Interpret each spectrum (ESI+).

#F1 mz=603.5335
265.2153=100 (C17H29O2+)
321.2506=38
529.6351=20
247.2512=20
135.0829=7
165.1415=5
547.5966=4
What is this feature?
Likely formula C39H72O5 ([M+H-H2O]+, ion C39H71O4+). Class: Glycerolipids. This scan alone may not settle the call. (p = 0.90). Retention 3293 s.

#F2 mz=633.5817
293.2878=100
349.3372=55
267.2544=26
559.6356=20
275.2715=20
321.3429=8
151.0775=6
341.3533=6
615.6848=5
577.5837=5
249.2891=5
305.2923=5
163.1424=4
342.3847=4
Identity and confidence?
Tentative composition C41H77O4+. This scan alone may not settle the call. Retention 3193 s.

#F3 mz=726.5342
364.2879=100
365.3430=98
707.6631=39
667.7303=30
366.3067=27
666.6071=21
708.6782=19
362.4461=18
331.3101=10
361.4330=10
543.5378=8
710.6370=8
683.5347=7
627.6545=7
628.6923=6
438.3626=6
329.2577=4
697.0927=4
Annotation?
Tentative composition C41H75NO7P+. The selected precursor is its M+2 isotope peak. Retention 3210 s.

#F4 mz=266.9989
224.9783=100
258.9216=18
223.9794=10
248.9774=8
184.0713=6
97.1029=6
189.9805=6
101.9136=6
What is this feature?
Reads as inorganic or metal-containing ion. (p = 0.80). Retention 3225 s.

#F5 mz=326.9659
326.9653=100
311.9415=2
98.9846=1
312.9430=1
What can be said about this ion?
Reads as inorganic or metal-containing ion. This scan alone may not settle the call. (p = 0.78). Retention 3220 s.

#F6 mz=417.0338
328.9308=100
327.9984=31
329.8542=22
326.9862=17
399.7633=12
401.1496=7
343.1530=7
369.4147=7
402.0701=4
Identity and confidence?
Reads as inorganic or metal-containing ion. This scan alone may not settle the call. (p = 0.78). Retention 3222 s.

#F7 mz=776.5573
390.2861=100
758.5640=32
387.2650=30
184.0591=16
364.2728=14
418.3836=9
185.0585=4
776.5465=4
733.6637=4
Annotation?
Ion formula C45H79NO7P+; adduct and structure open. This scan alone may not settle the call. Retention 3316 s.

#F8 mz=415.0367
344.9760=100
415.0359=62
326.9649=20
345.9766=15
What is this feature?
Reads as inorganic or metal-containing ion. (p = 0.80). Retention 3216 s.

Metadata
Species: Homo sapiens
Acquired on: LTQ Orbitrap Velos
Study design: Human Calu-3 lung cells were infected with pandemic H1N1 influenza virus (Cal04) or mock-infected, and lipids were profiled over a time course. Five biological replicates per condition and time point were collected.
Sample metadata: material: cultured lung cells, lipid extract; method: lipidomics LC-MS/MS, positive mode, C18 column, LTQ Orbitrap Velos; strain: Calu-3; treatment: mock infection; extract: MPLEx chloroform/methanol, organic phase (lipids); time: 12 h
Data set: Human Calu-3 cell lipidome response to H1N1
